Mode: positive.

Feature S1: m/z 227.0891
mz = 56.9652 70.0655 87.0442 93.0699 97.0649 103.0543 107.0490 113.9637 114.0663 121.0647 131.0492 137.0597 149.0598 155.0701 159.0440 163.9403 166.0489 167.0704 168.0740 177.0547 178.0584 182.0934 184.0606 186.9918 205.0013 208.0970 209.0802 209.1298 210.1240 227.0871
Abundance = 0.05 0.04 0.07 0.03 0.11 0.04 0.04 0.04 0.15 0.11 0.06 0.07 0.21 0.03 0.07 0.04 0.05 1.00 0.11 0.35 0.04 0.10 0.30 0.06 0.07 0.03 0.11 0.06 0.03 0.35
ion = - - [C4H7O2+] - [C6H9O+] - [C7H7O+] - - [C8H9O+] [C9H7O+ (loss of H9NaO4)] [C8H9O2+ (loss of CH7NaO3)] [C9H9O2+ (loss of H7NaO3)] - - - - [C9H11O3+ (loss of H5NaO2)] - - - - - - - - - - - [precursor]
Result: Tentative composition C9H16NaO5+. Another ion of the same compound would help confirm this. Eluted at 26 s.

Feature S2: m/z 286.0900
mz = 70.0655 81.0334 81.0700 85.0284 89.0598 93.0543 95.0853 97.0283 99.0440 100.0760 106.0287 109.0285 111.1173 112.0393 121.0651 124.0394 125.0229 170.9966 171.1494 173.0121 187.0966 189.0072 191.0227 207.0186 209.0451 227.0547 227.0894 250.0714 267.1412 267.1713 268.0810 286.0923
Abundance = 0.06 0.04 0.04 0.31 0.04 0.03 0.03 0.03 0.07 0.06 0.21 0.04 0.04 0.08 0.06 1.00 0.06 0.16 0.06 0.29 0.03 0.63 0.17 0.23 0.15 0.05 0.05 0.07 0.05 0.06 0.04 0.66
ion = [C4H8N+] - - [C4H5O2+] - - - - [C5H7O2+] [C5H10NO+] [C6H4NO+] [C6H5O2+] - [C5H6NO2+] [C8H9O+] [C6H6NO2+] [C6H5O3+] - - - - - - - [C10H9O5+ (loss of C2H7NO2)] [C10H11O6+ (loss of C2H5NO)] - [C12H12NO5+ (loss of 2 H2O)] - - [C12H14NO6+ (loss of H2O)] [precursor]
Result: Tentative composition C12H16NO7+. Eluted at 28 s.

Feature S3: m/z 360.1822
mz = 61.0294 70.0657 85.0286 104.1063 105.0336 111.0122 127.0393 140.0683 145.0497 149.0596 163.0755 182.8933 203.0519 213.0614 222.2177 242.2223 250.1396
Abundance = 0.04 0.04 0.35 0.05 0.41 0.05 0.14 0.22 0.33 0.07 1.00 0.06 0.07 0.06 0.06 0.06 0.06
ion = [C2H5O2+] - [C4H5O2+] - [C7H5O+] - [C6H7O3+] - [C6H9O4+] [C9H9O2+] [C10H11O2+] - - - - - -
Result: [M+NH4]+ of C20H22O5; a weak lead is Di(propylene glycol) dibenzoate, CC(COCC(C)OC(=O)c1ccccc1)OC(=O)c1ccccc1 or something close to it. Class: Benzene and substituted derivatives. Eluted at 26 s.
Possible structures for C20H22O5 [M+NH4]+ (probability): Di(propylene glycol) dibenzoate, CC(COCC(C)OC(=O)c1ccccc1)OC(=O)c1ccccc1 0.31; 2-(2-benzoyloxypropoxy)propyl benzoate, CC(COC(=O)c1ccccc1)OCC(C)OC(=O)c1ccccc1 0.17; 2-(1-benzoyloxypropan-2-yloxy)propyl benzoate, CC(COC(=O)c1ccccc1)OC(C)COC(=O)c1ccccc1 0.09; 3-(3-benzoyloxypropoxy)propyl benzoate, O=C(OCCCOCCCOC(=O)c1ccccc1)c1ccccc1 0.05; other 0.38

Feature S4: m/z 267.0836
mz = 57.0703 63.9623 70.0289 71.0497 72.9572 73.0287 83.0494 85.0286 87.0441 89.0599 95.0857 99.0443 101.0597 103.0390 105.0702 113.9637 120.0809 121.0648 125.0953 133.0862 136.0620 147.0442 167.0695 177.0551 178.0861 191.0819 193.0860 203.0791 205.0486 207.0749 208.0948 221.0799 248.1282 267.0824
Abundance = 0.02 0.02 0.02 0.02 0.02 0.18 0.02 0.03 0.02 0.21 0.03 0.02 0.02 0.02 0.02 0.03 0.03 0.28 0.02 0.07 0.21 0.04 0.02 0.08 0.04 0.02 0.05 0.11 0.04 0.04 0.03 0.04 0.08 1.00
ion = [C4H9+] - - [C4H7O+] - [C3H5O2+] [C5H7O+] [C4H5O2+] [C4H7O2+] [C4H9O2+] [C7H11+] [C5H7O2+] [C5H9O2+] [C4H7O3+] [C8H9+] - - [C8H9O+] [C8H13O+] [C6H13O3+] - [C9H7O2+] [C9H11O3+] [C10H9O3+ (loss of CH7NaO3)] - - [C11H13O3+ (loss of H3NaO3)] - - - - [C10H14NaO4+ (loss of CH2O2)] - [precursor]
Result: Tentative composition C11H16NaO6+. This scan alone may not settle the call. Eluted at 28 s.

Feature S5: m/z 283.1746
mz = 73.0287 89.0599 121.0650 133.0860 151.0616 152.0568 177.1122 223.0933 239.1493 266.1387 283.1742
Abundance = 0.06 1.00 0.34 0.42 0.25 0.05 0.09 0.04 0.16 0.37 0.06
ion = [C3H5O2+] [C4H9O2+] [C8H9O+] [C6H13O3+] - - [C8H17O4+] - [C10H23O6+ (loss of C2H4O)] - [precursor]
Result: [M+H]+ of C12H26O7, probably Hexaethylene glycol, OCCOCCOCCOCCOCCOCCO. Class: Organooxygen compounds. Eluted at 27 s.
Possible structures for C12H26O7 [M+H]+ (probability): Hexaethylene glycol, OCCOCCOCCOCCOCCOCCO 0.77; other 0.23

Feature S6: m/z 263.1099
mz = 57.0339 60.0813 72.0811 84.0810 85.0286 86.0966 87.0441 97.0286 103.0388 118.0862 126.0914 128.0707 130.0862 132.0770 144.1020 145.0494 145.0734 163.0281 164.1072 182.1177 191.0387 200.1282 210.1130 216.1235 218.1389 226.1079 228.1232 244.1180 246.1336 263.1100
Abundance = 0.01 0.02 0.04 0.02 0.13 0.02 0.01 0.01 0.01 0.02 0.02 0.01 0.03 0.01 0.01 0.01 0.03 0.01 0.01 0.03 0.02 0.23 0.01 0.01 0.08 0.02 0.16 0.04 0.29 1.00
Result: Ion formula C9H20NaO7+; adduct and structure open. Another ion of the same compound would help confirm this. Eluted at 22 s.

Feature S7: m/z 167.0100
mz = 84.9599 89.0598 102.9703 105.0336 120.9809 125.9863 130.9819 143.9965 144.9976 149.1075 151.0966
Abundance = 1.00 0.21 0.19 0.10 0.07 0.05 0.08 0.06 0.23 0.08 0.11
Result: Likely inorganic or metal-containing ion. Eluted at 27 s.

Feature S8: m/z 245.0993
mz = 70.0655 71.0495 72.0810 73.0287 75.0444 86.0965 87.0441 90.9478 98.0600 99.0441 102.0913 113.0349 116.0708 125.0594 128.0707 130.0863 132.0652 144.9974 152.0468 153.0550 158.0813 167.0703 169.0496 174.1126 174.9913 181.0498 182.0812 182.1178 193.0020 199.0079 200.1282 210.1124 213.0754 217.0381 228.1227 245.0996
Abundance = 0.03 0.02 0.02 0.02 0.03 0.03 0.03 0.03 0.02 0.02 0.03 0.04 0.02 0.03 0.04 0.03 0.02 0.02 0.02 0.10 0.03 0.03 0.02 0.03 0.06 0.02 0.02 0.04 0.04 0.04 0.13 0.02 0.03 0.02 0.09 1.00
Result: Fragments with one fitting formula: 116.0708 C5H10NO2+, 87.0441 C4H7O2+, 86.0965 C5H12N+, 75.0444 C3H7O2+, 73.0287 C3H5O2+, 72.0810 C4H10N+, 71.0495 C4H7O+, 70.0655 C4H8N+. Commonly read as 86.0965 (leucine or isoleucine immonium), 70.0655 (proline immonium), though other structures fit. Eluted at 24 s.

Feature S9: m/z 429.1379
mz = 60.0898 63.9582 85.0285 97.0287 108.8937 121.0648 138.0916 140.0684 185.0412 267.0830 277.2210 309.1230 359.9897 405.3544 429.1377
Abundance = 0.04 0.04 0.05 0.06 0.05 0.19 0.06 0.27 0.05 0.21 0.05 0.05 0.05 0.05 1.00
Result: Ion formula C17H26NaO11+; adduct and structure open. This scan alone may not settle the call. Eluted at 24 s.

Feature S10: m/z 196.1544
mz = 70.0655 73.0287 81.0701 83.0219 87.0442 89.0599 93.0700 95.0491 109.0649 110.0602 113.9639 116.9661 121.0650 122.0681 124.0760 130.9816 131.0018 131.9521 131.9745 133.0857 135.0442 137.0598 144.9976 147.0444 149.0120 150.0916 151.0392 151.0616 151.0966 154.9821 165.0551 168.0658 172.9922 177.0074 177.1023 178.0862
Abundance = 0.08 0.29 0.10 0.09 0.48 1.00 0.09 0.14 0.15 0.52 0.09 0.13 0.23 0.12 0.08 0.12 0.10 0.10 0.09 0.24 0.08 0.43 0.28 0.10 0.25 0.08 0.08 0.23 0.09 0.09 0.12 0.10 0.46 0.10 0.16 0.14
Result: Tentative composition C8H22NO4+. Eluted at 25 s.

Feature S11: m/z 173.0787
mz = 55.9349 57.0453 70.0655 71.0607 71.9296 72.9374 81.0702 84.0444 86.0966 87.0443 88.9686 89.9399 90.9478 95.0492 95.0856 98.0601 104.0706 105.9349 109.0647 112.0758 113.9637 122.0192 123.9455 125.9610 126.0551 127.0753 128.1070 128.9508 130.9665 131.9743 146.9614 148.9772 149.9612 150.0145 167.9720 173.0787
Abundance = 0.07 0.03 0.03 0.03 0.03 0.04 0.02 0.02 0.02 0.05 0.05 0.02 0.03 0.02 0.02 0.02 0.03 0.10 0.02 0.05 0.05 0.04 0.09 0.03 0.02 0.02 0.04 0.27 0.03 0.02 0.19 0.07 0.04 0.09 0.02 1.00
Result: Fragments with one fitting formula: 104.0706 C4H10NO2+, 71.0607 C3H7N2+, 70.0655 C4H8N+, 57.0453 C2H5N2+. Eluted at 25 s.

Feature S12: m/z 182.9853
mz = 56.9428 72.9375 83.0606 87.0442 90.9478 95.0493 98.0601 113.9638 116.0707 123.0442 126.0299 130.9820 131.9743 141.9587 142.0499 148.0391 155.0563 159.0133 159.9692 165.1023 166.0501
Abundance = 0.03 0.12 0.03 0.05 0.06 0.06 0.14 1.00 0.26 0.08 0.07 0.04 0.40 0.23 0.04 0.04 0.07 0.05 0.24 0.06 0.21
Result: Reads as iron adduct ion (FeC5H7N2O2+). This scan alone may not settle the call. Eluted at 27 s.

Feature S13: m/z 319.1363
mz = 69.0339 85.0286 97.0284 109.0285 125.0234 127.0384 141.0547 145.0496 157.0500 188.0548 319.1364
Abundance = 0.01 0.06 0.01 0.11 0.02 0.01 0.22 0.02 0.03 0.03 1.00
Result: Formula candidates: C12H24NaO8+ 0.28. Fragments with one fitting formula: 85.0286 C4H5O2+. Eluted at 27 s.

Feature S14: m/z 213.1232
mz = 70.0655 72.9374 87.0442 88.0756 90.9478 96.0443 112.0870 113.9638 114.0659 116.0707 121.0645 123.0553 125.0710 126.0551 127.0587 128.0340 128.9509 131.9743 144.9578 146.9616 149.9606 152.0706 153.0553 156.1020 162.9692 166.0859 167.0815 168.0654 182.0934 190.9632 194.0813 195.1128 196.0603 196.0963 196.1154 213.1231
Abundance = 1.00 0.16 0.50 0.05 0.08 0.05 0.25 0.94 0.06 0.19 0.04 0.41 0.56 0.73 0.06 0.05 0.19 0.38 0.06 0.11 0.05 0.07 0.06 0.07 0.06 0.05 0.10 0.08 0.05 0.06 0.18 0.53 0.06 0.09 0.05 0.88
ion = [C4H8N+] - [C4H7O2+] [C4H10NO+] - [C5H6NO+] - - - [C5H10NO2+ (loss of C5H7NO)] [C8H9O+ (loss of C2H8N2O2)] [C6H7N2O+ (loss of C4H10O2)] [C6H9N2O+ (loss of C4H8O2)] [C6H8NO2+ (loss of C4H9NO)] - [C5H6NO3+ (loss of C5H11N)] - - - - - [C8H10NO2+ (loss of C2H7NO)] [C8H9O3+ (loss of C2H8N2)] [C8H14NO2+ (loss of C2H3NO)] - [C9H12NO2+ (loss of CH5NO)] [C8H11N2O2+ (loss of C2H6O)] [C8H10NO3+ (loss of C2H7N)] - - - [C10H15N2O2+ (loss of H2O)] - [C10H14NO3+ (loss of NH3)] - [precursor]
Result: [M+H]+ of C10H16N2O3; a weak lead is Pro-Pro, O=C(O)C1CCCN1C(=O)C1CCCN1 or something close to it. Class: Carboxylic acids and derivatives. Eluted at 23 s.
Possible structures for C10H16N2O3 [M+H]+ (probability): Pro-Pro, O=C(O)C1CCCN1C(=O)C1CCCN1 0.61; other 0.39

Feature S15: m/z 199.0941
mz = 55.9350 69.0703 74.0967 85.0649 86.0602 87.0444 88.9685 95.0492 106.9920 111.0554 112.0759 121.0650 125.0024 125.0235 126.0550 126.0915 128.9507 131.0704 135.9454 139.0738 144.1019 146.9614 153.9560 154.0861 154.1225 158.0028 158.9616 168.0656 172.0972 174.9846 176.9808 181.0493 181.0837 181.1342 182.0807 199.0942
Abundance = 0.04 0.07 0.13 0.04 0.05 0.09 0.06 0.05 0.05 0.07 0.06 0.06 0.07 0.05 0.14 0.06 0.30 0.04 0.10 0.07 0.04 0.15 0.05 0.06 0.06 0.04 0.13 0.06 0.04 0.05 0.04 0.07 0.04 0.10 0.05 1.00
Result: Mass differences fit H2O to 181.0837, C2H4O2 to 139.0738. Fragments with one fitting formula: 87.0444 C4H7O2+, 69.0703 C5H9+. Eluted at 28 s.

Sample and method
Organism or sample type: Homo sapiens
Instrument: Q Exactive
Sample: time: day 7; material: feces; extract: ethanol-water (9:1); method: C18 reverse phase, positive ESI, Q Exactive
Keywords: SEED, untargeted metabolomics, fecal
